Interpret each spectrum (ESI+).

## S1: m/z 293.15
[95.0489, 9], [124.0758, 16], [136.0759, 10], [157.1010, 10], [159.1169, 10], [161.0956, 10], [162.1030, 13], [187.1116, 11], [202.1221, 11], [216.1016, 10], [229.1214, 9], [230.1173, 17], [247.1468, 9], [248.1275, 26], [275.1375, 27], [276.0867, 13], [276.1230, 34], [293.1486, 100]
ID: Fragments with one fitting formula: 159.1169 C12H15+, 157.1010 C12H13+, 136.0759 C8H10NO+, 124.0758 C7H10NO+. Formula: undetermined. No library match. Eluted at 3.8 min.

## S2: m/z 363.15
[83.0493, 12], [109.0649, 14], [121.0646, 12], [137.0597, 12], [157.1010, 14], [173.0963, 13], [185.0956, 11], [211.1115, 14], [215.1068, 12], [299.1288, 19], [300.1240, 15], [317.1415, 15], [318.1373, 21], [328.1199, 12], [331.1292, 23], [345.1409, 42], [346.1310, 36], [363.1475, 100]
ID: Fragments with one fitting formula: 157.1010 C12H13+, 109.0649 C7H9O+, 83.0493 C5H7O+. Formula: undetermined. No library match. Eluted at 3.8 min.

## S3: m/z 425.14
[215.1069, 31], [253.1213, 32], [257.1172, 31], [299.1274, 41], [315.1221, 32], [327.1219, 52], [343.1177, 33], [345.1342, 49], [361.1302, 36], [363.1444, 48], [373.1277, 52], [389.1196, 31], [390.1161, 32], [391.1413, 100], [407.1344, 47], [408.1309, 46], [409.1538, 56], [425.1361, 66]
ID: Formula: undetermined. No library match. Eluted at 3.8 min.

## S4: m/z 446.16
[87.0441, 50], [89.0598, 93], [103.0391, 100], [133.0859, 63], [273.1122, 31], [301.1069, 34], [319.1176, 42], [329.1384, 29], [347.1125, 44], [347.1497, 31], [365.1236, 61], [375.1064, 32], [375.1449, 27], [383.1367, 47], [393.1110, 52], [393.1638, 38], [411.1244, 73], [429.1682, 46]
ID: Fragments with one fitting formula: 133.0859 C6H13O3+, 103.0391 C4H7O3+, 89.0598 C4H9O2+, 87.0441 C4H7O2+. Formula: undetermined. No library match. Eluted at 3.8 min.

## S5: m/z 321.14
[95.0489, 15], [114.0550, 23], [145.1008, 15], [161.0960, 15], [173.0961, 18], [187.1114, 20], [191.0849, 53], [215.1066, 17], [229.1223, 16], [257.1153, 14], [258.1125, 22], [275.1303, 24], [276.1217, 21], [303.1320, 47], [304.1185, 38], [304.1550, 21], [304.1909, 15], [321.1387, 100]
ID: Fragments with one fitting formula: 114.0550 C5H8NO2+. Formula: undetermined. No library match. Eluted at 3.8 min.

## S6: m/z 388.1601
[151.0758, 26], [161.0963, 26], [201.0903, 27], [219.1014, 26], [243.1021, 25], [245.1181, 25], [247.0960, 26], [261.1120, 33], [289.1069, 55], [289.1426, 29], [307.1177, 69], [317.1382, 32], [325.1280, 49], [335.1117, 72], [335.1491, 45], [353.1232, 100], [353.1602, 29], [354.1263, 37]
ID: Formula: undetermined. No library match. Eluted at 3.8 min.

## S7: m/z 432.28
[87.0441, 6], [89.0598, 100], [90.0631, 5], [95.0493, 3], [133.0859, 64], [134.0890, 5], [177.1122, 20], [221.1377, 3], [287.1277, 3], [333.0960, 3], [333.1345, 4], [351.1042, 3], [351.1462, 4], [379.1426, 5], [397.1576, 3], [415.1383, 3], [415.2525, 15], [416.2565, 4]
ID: Fragments with one fitting formula: 133.0859 C6H13O3+, 89.0598 C4H9O2+, 87.0441 C4H7O2+. Formula: undetermined. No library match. Eluted at 3.8 min.

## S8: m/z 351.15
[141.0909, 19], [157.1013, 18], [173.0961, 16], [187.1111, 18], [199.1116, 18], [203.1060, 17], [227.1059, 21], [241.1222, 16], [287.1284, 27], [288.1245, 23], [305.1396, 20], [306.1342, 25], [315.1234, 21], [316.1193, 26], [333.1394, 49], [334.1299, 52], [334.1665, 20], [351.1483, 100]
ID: Fragments with one fitting formula: 157.1013 C12H13+. Formula: undetermined. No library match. Eluted at 3.8 min.

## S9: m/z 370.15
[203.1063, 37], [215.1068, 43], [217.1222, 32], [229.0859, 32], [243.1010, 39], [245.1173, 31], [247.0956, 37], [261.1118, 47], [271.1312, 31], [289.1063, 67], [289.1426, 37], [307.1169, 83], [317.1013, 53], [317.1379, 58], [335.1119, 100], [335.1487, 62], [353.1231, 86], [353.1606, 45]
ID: Formula: undetermined. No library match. Eluted at 3.8 min.

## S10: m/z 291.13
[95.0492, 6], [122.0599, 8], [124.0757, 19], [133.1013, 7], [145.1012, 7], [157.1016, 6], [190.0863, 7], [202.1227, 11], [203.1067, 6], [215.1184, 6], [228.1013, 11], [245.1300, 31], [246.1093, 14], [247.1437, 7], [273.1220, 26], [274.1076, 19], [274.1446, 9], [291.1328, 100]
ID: Fragments with one fitting formula: 133.1013 C10H13+, 124.0757 C7H10NO+, 95.0492 C6H7O+. Formula: undetermined. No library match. Eluted at 3.8 min.

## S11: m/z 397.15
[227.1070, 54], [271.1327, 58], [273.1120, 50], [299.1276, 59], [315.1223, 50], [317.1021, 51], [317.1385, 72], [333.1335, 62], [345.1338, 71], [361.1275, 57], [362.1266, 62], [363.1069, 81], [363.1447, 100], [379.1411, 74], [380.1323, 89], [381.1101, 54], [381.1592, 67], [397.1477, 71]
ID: Likely metal adduct ion. Eluted at 3.8 min.

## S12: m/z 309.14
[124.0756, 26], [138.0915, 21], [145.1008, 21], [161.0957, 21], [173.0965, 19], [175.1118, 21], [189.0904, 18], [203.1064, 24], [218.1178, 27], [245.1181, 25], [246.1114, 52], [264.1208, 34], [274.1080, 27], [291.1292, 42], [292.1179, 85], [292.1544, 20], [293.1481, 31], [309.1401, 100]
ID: Fragments with one fitting formula: 145.1008 C11H13+, 138.0915 C8H12NO+. Formula: undetermined. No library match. Eluted at 3.8 min.

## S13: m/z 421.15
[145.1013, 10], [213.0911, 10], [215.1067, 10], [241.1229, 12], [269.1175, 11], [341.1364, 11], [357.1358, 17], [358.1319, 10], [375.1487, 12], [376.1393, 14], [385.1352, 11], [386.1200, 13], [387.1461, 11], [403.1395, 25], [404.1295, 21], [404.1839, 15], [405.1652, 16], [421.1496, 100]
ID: Fragments with one fitting formula: 145.1013 C11H13+. Formula: undetermined. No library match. Eluted at 3.8 min.

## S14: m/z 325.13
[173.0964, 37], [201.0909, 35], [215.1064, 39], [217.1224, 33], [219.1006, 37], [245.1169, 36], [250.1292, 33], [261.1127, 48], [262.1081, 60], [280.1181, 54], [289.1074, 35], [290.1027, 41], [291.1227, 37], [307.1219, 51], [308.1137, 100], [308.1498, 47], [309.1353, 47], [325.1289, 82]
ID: Probably not a sample metabolite as such: calcium adduct ion, CaC13H23N3O4+. Eluted at 3.9 min.

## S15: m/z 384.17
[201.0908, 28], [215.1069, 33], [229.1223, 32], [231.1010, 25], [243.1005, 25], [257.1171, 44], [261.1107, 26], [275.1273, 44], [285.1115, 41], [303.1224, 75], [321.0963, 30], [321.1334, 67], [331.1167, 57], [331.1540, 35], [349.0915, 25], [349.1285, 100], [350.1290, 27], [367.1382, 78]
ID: Probably not a sample metabolite as such: calcium adduct ion, CaC18H29N2O3Na+. Eluted at 3.9 min.

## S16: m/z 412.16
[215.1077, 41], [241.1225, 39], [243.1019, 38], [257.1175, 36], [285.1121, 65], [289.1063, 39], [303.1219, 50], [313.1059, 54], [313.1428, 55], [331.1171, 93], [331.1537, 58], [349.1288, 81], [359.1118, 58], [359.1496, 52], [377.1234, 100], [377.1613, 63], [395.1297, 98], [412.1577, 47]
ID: Formula: undetermined. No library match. Eluted at 3.9 min.

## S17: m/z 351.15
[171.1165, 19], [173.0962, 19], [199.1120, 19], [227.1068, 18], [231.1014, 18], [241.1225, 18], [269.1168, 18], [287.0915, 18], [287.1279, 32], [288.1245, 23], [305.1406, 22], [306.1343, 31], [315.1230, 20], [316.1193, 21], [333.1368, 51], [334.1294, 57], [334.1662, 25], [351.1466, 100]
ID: Fragments with one fitting formula: 171.1165 C13H15+. Formula: undetermined. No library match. Eluted at 3.9 min.

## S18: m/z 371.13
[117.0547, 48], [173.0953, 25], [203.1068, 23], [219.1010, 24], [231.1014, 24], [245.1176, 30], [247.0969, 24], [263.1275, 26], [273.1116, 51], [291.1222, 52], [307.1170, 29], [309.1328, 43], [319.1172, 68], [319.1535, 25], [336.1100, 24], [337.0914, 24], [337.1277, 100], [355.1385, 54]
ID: Fragments with one fitting formula: 117.0547 C5H9O3+. Formula: undetermined. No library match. Eluted at 3.9 min.

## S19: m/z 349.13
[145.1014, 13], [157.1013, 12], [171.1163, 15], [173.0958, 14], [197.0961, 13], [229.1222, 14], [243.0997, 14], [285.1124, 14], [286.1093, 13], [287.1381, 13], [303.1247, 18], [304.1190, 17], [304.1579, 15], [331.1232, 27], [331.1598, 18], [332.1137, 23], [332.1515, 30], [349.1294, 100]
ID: Probably not a sample metabolite as such: calcium adduct ion, CaC15H26O5Na+. Eluted at 3.9 min.

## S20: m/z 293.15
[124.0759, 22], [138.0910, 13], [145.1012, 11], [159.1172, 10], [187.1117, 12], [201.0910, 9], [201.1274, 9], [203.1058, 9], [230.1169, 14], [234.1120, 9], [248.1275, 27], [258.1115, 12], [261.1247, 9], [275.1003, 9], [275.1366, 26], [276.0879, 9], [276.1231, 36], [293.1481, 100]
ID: Fragments with one fitting formula: 159.1172 C12H15+, 145.1012 C11H13+, 124.0759 C7H10NO+. Formula: undetermined. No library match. Eluted at 3.9 min.

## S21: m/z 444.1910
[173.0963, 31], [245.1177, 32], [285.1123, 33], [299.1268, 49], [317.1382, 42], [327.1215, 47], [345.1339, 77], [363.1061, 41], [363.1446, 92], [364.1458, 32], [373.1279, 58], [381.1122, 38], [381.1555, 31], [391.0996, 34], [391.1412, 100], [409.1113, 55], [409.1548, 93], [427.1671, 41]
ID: Formula: undetermined. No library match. Eluted at 3.9 min.

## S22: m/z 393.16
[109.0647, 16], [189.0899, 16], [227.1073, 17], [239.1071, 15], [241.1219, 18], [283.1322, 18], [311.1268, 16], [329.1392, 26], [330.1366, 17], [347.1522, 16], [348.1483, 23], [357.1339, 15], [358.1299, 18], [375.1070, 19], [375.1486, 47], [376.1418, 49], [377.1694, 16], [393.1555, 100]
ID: Fragments with one fitting formula: 109.0647 C7H9O+. Formula: undetermined. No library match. Eluted at 3.9 min.

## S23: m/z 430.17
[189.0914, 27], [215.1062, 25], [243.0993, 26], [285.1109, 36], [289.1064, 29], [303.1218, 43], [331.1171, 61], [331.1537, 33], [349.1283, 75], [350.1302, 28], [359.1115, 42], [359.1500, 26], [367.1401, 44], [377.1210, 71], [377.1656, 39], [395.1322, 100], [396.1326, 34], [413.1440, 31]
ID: Formula: undetermined. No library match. Eluted at 3.9 min.

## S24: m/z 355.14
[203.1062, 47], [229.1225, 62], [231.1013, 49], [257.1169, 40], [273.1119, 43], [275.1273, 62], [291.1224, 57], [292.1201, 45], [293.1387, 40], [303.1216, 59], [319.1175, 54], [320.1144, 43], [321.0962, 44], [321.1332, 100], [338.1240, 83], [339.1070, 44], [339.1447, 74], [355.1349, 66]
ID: Likely metal adduct ion. Eluted at 3.9 min.

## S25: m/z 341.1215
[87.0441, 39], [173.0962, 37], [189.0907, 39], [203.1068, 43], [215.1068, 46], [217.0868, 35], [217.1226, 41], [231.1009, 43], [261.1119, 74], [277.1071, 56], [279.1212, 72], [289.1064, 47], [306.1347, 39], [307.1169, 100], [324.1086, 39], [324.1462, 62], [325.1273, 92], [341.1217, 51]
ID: Probably not a sample metabolite as such: calcium adduct ion, CaC14H25N2O3S+. Eluted at 3.9 min.

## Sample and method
Source given for the study: environmental samples
MS platform: Q Exactive
Preparation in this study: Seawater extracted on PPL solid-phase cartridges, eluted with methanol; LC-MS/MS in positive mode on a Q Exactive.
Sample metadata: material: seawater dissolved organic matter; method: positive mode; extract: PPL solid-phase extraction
Title: Marine DOM Hawaii K-Bay Survey
Keywords: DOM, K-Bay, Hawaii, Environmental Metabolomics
